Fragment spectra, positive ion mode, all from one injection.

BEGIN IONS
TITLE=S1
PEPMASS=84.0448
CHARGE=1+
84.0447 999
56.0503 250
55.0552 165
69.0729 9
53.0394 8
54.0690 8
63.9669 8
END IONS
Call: Mass differences fit CO to 56.0503. Small ions: 56.0503 C3H6N+. Eluted at 16.5 min. CE 30.

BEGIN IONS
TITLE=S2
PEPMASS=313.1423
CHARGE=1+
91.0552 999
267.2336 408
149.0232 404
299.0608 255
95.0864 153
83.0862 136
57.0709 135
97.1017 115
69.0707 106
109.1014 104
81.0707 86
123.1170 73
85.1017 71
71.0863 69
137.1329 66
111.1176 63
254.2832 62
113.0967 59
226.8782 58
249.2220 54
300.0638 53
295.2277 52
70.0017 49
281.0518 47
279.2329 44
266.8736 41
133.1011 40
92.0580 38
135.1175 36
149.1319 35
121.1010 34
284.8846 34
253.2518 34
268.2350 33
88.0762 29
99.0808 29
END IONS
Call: [M+H]+ of C19H20O4; probably Benzyl butyl phthalate, CCCCOC(=O)c1ccccc1C(=O)OCc1ccccc1 or a near isomer. (p = 0.78). Eluted at 16.5 min. CE 30.
Ranked candidates for C19H20O4 [M+H]+: Benzyl butyl phthalate, CCCCOC(=O)c1ccccc1C(=O)OCc1ccccc1: 78%; something else: 22%
Assigned peaks: 149.0232 C8H5O3+; 133.1011 C10H13+; 123.1170 C9H15+; 113.0967 C7H13O+; 111.1176 C8H15+; 109.1014 C8H13+; 97.1017 C7H13+; 95.0864 C7H11+; 91.0552 C7H7+; 85.1017 C6H13+; 83.0862 C6H11+; 81.0707 C6H9+; 71.0863 C5H11+; 69.0707 C5H9+; 57.0709 C4H9+

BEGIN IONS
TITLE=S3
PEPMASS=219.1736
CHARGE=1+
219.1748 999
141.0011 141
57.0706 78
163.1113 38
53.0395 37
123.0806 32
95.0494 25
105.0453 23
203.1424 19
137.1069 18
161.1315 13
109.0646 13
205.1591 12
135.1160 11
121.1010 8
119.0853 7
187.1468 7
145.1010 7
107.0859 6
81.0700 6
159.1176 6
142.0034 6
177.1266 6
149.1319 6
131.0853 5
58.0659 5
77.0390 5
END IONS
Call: Ion formula probably C15H23O+. Eluted at 16.5 min. CE 30.

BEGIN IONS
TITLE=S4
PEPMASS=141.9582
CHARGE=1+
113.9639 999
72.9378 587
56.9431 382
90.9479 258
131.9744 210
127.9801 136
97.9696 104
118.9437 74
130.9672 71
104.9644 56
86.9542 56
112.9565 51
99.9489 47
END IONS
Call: Reads as inorganic or metal-containing ion. (p = 0.80). Eluted at 16.5 min. CE 30.

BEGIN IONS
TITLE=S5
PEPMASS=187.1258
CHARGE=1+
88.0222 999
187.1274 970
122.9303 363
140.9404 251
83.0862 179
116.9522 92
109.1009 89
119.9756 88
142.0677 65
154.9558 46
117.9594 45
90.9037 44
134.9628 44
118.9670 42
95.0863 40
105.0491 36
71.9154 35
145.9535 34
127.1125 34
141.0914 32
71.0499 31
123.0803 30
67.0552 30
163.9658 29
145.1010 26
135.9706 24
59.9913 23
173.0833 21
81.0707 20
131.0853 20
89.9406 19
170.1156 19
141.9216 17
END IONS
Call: [M+H]+ of C9H18N2S; best candidate, uncertain: 3-cyclohexyl-1,1-dimethylthiourea, CN(C)C(=S)NC1CCCCC1. (p = 0.62). Eluted at 16.5 min. CE 30.
Ranked candidates for C9H18N2S [M+H]+: 3-cyclohexyl-1,1-dimethylthiourea, CN(C)C(=S)NC1CCCCC1: 62%; something else: 38%
Assigned peaks: 187.1274 C9H19N2S+ precursor; 109.1009 C8H13+; 88.0222 C3H6NS+; 83.0862 C6H11+

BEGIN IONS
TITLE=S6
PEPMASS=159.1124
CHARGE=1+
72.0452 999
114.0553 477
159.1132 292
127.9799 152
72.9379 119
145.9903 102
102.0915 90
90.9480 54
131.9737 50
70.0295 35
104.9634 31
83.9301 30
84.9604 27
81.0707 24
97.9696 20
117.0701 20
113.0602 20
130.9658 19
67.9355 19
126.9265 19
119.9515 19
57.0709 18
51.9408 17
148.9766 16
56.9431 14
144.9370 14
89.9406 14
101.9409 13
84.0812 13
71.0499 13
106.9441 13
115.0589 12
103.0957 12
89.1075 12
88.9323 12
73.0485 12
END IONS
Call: [M+H]+ of C7H14N2O2; best candidate, uncertain: N,N-dimethylmorpholine-4-carboxamide, CN(C)C(=O)N1CCOCC1. (p = 0.55). Eluted at 16.5 min. CE 30.
Ranked candidates for C7H14N2O2 [M+H]+: N,N-dimethylmorpholine-4-carboxamide, CN(C)C(=O)N1CCOCC1: 55%; something else: 45%
Assigned peaks: 159.1132 C7H15N2O2+ precursor; 114.0553 C5H8NO2+; 102.0915 C5H12NO+; 72.0452 C3H6NO+

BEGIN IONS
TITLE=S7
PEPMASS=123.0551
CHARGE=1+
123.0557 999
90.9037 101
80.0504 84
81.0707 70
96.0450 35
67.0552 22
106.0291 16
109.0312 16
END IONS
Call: The ion is C6H7N2O+. Eluted at 16.5 min. CE 30.

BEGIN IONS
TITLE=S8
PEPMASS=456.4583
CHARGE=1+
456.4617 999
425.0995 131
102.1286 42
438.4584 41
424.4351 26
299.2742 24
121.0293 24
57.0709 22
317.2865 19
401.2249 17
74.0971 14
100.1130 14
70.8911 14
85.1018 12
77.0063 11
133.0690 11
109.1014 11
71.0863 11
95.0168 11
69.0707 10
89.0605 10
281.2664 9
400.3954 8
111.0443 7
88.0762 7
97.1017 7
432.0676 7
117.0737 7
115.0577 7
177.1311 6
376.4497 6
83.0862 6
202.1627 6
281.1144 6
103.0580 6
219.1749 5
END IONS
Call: Mass differences fit CH4O to 424.4351. Small ions: 111.0443 C6H7O2+, 109.1014 C8H13+, 102.1286 C6H16N+, 100.1130 C6H14N+, 97.1017 C7H13+, 89.0605 C4H9O2+, 88.0762 C4H10NO+, 85.1018 C6H13+, 74.0971 C4H12N+, 71.0863 C5H11+, 69.0707 C5H9+. Eluted at 16.5 min. CE 30.

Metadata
Organism: Homo sapiens
MS platform: Agilent 6545 QTOF
Preparation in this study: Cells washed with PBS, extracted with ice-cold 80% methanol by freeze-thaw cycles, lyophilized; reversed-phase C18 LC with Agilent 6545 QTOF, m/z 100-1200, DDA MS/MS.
Run details: material: breast cancer cells; strain: MDA-MB-231; extract: 80% methanol; genotype: KDM2B knockdown (shKDM2B); chromatography: Reversed phase; Agilent InfityLab Poroshell 120 SB-C18 (100 x 2.1mm, 2.7um)
Project: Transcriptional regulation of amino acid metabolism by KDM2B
